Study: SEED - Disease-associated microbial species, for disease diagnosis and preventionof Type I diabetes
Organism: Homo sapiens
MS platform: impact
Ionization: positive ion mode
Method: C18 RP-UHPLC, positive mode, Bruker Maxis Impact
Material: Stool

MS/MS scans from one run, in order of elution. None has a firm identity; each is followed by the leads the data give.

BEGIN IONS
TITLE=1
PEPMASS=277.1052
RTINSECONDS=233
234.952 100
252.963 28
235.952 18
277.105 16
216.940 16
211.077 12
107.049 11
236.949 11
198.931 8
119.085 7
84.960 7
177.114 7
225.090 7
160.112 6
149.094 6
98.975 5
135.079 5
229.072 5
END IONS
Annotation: Reads as inorganic or metal-containing ion. A better scan would help confirm this. (p = 0.78)

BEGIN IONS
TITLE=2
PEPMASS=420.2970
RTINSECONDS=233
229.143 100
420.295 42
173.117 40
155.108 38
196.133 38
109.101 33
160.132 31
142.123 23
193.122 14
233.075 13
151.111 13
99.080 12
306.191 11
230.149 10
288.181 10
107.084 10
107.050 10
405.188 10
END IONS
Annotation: Tentative formulas, best first: C21H42NO7+ (82% of fragment height). Top candidate: [M+H]+ of C21H41NO7. Under C21H42NO7+: fragment formulas: 306.191 C14H28NO6+, 288.181 C14H26NO5+, 229.143 C12H21O4+, 196.133 C11H18NO2+, 193.122 C12H17O2+, 173.117 C9H17O3+, 160.132 C8H18NO2+, 155.108 C9H15O2+, 151.111 C10H15O+, 142.123 C8H16NO+, 109.101 C8H13+, 107.084 C8H11+, 107.050 C7H7O+, 99.080 C6H11O+. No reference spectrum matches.

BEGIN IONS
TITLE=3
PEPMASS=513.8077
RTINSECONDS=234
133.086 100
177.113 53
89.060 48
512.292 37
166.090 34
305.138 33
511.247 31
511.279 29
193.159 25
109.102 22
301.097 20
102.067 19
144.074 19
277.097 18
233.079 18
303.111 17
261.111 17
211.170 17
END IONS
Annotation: By mass alone: 89.060 C4H9O2+. No formula scored well. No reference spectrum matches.

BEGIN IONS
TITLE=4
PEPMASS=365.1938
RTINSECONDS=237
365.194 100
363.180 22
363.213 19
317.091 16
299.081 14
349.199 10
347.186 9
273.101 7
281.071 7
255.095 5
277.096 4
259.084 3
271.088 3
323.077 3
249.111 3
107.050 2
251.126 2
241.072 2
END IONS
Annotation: Tentative composition C16H33N2O3S2+. A better scan would help confirm this.

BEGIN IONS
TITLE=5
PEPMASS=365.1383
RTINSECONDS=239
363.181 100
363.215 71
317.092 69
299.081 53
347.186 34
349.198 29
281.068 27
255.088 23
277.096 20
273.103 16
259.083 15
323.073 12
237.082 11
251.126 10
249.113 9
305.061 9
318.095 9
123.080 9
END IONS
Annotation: Composition C20H22NaO5+; not identified further. Another ion of the same compound would help confirm this.

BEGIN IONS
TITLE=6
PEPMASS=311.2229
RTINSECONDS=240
309.168 100
149.059 33 C9H9O2+ loss of C9H22O2
105.033 21 C7H5O+
293.213 13 C18H29O3+ loss of H2O
149.096 13 C10H13O+ loss of C8H18O3
309.205 13
151.113 13 C10H15O+ loss of C8H16O3
81.070 12 C6H9+
95.085 12 C7H11+
261.102 12
163.113 11 C11H15O+ loss of C7H16O3
109.101 11 C8H13+
145.100 11 C11H13+ loss of C7H18O4
107.085 11 C8H11+
93.070 10 C7H9+
95.050 10 C6H7O+
123.081 10 C8H11O+ loss of C10H20O3
119.085 9 C9H11+ loss of C9H20O4
END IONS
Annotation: Tentative composition C18H31O4+. (p = 0.87)

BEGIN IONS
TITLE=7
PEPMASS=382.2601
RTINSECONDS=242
382.260 100 precursor
290.212 60 C18H28NO2+ loss of C3H8O3
308.223 13 C18H30NO3+ loss of C3H6O2
291.215 12
262.218 4 C17H28NO+ loss of C4H8O4
380.210 3
179.132 3
309.226 2
364.251 2
379.212 1
229.077 1
365.195 1
247.086 1
192.139 1
245.074 1
292.215 1
178.123 1
321.168 1
END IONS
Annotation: Ion C21H36NO5+, likely [M+H]+ of C21H35NO5; structure open. (p = 0.88)

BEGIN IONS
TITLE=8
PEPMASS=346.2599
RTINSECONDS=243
155.107 100 C9H15O2+ loss of C9H21NO3
173.117 92 C9H17O3+ loss of C9H19NO2
196.134 70
346.260 69 precursor
109.101 55 C8H13+
160.133 52 C8H18NO2+ loss of C10H18O3
142.123 47 C8H16NO+
60.046 40 C2H6NO+
125.096 36 C8H13O+
214.145 32 C11H20NO3+ loss of C7H16O2
232.155 29 C11H22NO4+ loss of C7H14O
99.080 24 C6H11O+
97.101 23 C7H13+
211.133 22
140.143 19 C9H18N+
212.165 19 C12H22NO2+ loss of C6H14O3
139.112 18 C9H15O+
189.111 17 C9H17O4+ loss of C9H19NO
END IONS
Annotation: Ion C18H36NO5+, likely [M+H]+ of C18H35NO5; structure open. (p = 0.84)

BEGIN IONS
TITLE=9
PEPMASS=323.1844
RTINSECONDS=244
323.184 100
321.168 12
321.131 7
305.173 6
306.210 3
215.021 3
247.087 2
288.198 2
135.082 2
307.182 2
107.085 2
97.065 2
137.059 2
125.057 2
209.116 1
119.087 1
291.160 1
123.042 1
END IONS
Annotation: Precursor loses H2O to 305.173, CH4O to 291.160. No formula scored well. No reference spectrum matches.

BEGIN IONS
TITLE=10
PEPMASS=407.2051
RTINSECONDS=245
407.206 100 precursor
405.189 50
251.126 39
389.196 16 C20H30NaO6+ loss of H2O
293.138 8
265.141 5
233.116 5
390.198 4
167.070 4 C9H11O3+
252.127 3
181.084 3 C8H14NaO3+
234.147 2
123.081 2 C8H11O+
217.075 2
93.069 2
249.106 2
259.086 2
203.065 2
END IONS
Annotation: Tentative composition C20H32NaO7+. (p = 0.69)

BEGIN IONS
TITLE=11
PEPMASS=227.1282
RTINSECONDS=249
107.049 100 C7H7O+ loss of C5H12O3
93.070 65 C7H9+ loss of C5H10O4
95.085 60 C7H11+ loss of C5H8O4
145.101 56 C11H13+ loss of CH6O4
163.111 52 C11H15O+ loss of CH2O2 + H2O
174.985 45
135.117 45 C10H15+ loss of C2H4O4
107.085 40 C8H11+ loss of C4H8O4
79.054 33 C6H7+ loss of C6H12O4
117.069 33 C9H9+ loss of C3H10O4
81.072 33 C6H9+ loss of C6H10O4
105.070 30 C8H9+ loss of C4H10O4
184.971 29
105.034 28 C7H5O+ loss of C5H14O3
121.101 21 C9H13+ loss of C3H6O4
156.973 18
95.049 18 C6H7O+ loss of C6H12O3
121.064 18 C8H9O+ loss of C4H10O3
END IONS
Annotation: Ion C12H19O4+, likely [M+H]+ of C12H18O4; structure open. (p = 0.76)

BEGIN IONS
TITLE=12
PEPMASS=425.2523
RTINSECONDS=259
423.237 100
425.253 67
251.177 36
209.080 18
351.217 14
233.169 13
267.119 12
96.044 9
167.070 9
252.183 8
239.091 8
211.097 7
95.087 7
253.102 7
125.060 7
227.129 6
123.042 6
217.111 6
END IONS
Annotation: By mass alone: 95.087 C7H11+. No formula scored well. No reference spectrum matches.

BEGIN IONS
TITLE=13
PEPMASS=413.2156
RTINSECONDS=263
413.216 100 precursor
411.202 19
411.237 14
367.182 10
149.096 9 C10H13O+
410.224 7
273.101 7
245.071 7
411.273 7
131.087 6 C10H11+
125.095 6
291.116 6
351.142 6
181.051 5 C9H9O4+
107.086 5 C8H11+
410.261 5
217.145 5 C11H21O4+ loss of C8H13NaO4
253.102 5 C11H18NaO5+ loss of C8H16O3
END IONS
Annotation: Tentative composition C19H34NaO8+. Another ion of the same compound would help confirm this. (p = 0.77)

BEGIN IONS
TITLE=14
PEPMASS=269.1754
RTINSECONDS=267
267.157 100
81.070 53 C6H9+ loss of C9H16O4
93.068 47 C7H9+ loss of C8H16O4
107.085 46 C8H11+ loss of C7H14O4
149.133 33 C11H17+ loss of C4H8O4
249.147 32
91.053 28 C7H7+ loss of C8H18O4
133.102 28 C10H13+ loss of C5H12O4
159.116 28 C12H15+ loss of C3H10O4
269.176 25 precursor
105.070 22 C8H9+ loss of C7H16O4
79.054 22 C6H7+ loss of C9H18O4
117.071 20 C9H9+ loss of C6H16O4
95.085 20 C7H11+ loss of C8H14O4
135.116 19 C10H15+ loss of C5H10O4
131.086 18 C10H11+ loss of C5H14O4
67.054 15 C5H7+
109.101 15 C8H13+ loss of C7H12O4
END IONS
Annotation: Tentative composition C15H25O4+. (p = 0.79)

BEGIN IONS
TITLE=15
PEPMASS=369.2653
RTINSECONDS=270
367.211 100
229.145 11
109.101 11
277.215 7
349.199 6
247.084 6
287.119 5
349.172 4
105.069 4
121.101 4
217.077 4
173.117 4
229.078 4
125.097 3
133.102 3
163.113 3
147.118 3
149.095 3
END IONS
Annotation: Tentative composition C21H37O5+. A better scan would help confirm this. Some main peaks are unassigned, so the spectrum may be mixed.

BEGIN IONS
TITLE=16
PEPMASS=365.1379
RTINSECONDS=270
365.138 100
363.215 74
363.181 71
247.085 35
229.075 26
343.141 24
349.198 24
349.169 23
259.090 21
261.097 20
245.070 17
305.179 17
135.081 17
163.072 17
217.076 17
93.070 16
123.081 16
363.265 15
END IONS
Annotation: Composition C20H22NaO5+; not identified further. Another ion of the same compound would help confirm this.

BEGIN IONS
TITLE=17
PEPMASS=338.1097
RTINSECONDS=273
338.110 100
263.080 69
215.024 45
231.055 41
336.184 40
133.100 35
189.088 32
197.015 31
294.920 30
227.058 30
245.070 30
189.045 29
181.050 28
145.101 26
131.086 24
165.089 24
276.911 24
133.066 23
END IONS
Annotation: Precursor loses C2H5NO2 to 263.080. By mass alone: 131.086 C10H11+. No formula scored well. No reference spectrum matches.

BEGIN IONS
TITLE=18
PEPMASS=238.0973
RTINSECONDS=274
105.034 100 C7H5O+ loss of C7H7N3
163.076 30
236.201 12
106.036 11
105.070 9 C8H9+ loss of C6H3N3O
179.131 9
189.044 9
149.010 8
199.066 8
217.075 8
95.048 6 C6H7O+ loss of C8H5N3
153.021 6
195.034 6
193.040 6
97.068 6
215.056 6
218.078 6
231.057 5
END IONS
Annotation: Ion C14H12N3O+, likely [M+H]+ of C14H11N3O; structure open. (p = 0.74).
Possible structures for C14H11N3O [M+H]+ (probability): (2-amino-3H-benzimidazol-5-yl)-phenylmethanone, Nc1nc2ccc(C(=O)c3ccccc3)cc2[nH]1 0.26 | none of these 0.74

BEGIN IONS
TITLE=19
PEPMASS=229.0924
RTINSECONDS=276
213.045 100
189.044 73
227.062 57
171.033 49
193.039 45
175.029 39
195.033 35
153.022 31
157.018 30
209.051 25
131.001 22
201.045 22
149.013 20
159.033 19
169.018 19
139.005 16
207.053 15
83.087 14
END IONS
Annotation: By mass alone: 83.087 C6H11+. No formula scored well. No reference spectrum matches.

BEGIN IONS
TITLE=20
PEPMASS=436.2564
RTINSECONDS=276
319.154 100 C18H23O5+ loss of C2H15NO4
227.128 99 C12H19O4+
433.257 95
213.113 71 C11H17O4+
433.225 48
245.140 44 C12H21O5+ loss of C8H17NO4
401.218 42 C20H33O8+ loss of H2O + NH3
189.112 34 C9H17O4+
434.261 34
125.096 31 C8H13O+
335.186 31 C19H27O5+ loss of CH11NO4
417.264 30
231.124 30 C11H19O5+
157.086 29 C8H13O3+
175.097 26 C8H15O4+
434.232 26
377.195 23
383.210 22 C20H31O7+ loss of 2 H2O + NH3
END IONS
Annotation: Tentative composition C20H38NO9+.

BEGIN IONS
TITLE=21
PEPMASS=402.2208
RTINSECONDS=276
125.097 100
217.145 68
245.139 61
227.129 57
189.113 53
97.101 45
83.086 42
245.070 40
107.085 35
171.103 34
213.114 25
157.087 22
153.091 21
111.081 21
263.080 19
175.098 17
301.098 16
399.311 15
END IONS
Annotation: Tentative composition C20H33O8+. What was isolated is the M+1 isotope of that ion. (p = 0.55)

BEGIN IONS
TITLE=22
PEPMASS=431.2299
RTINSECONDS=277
227.129 100 C12H19O4+
123.080 44 C8H11O+
125.097 42 C8H13O+
189.114 26 C9H17O4+
245.140 25 C12H21O5+ loss of C9H14O4
428.237 22
319.153 18 C18H23O5+ loss of C3H12O4
429.236 18
151.075 16 C9H11O2+
413.220 15 C21H33O8+ loss of H2O
97.100 15 C7H13+
243.123 14 C12H19O5+ loss of C9H16O4
245.071 12
153.092 12 C9H13O2+
263.083 11
171.102 11 C9H15O3+
429.192 11
403.205 11
END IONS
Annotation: Tentative composition C21H35O9+.

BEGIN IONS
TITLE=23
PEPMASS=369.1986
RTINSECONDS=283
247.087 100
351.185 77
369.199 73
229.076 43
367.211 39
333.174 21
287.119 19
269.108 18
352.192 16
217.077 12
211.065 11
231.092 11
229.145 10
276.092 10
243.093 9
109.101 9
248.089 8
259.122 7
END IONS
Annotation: Precursor loses H2O to 351.185, 2 H2O to 333.174. Tentative formulas, best first: C22H26FN2O2+ (86% of fragment height). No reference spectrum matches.

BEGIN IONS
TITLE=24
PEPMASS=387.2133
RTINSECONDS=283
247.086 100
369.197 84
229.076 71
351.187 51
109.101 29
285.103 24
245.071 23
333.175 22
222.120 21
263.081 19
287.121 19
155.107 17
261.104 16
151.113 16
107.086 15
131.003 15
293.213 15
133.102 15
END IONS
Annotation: No formula scored well. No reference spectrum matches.

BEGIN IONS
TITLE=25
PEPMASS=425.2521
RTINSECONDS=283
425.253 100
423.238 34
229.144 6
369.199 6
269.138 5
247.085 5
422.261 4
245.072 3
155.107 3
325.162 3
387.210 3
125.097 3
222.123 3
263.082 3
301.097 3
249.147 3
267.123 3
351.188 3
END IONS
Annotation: No formula scored well. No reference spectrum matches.
